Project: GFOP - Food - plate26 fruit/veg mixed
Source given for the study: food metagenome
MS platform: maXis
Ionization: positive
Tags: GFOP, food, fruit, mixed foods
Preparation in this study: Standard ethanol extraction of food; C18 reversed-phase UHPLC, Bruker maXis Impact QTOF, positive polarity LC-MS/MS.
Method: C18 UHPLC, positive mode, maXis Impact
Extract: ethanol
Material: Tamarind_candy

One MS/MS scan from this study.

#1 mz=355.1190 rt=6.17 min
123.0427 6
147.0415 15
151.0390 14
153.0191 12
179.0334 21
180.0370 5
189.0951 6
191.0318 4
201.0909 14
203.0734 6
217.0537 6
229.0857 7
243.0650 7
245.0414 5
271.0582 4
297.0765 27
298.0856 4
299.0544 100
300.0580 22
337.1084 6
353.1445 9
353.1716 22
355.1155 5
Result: Likely formula C20H18O6 ([M+H]+, ion C20H19O6+).
